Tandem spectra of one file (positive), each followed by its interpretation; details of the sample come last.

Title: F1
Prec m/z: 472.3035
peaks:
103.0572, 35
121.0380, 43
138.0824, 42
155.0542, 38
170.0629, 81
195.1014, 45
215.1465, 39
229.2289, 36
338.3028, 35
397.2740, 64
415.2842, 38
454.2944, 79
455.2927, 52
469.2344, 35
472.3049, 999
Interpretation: Best ion formula, uncertain: C26H43NNaO5+. Elutes at 8.6 min.

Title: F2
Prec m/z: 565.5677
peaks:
208.1027, 99
227.1055, 55
242.1453, 59
245.1195, 71
266.1860, 55
267.0859, 53
281.2921, 128
282.2779, 784 [C18H36NO+]
283.2806, 220
299.3087, 268
309.3246, 261 [C20H41N2+]
310.3112, 999 [C20H40NO+]
311.3160, 226
327.3385, 63 [C20H43N2O+]
335.1113, 68
367.1948, 76
393.2274, 59
565.5673, 123 [C36H73N2O2+ (precursor)]
Interpretation: Best ion formula, uncertain: C36H73N2O2+. A better scan would help confirm this. Elutes at 8.8 min.
Chance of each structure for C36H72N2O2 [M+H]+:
- 0.17 N-[2-(hexadecanoylamino)ethyl]octadecanamide, CCCCCCCCCCCCCCCCCC(=O)NCCNC(=O)CCCCCCCCCCCCCCC
- 0.09 N-[4-(hexadecanoylamino)butyl]hexadecanamide, CCCCCCCCCCCCCCCC(=O)NCCCCNC(=O)CCCCCCCCCCCCCCC
- 0.74 not listed

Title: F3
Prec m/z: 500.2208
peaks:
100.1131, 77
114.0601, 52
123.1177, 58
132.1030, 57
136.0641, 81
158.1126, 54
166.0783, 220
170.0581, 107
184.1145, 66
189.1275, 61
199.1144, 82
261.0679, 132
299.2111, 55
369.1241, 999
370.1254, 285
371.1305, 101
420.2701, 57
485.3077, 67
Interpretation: By mass alone: 123.1177 C9H15+, 100.1131 C6H14N+. Elutes at 9.0 min.

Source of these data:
MS platform: maXis
Medium: BHI with XAD16
Extract: methanol-water (4:1)
Method: C18 reversed phase, maXis Q-TOF, ESI positive
Run type: medium control
Dataset: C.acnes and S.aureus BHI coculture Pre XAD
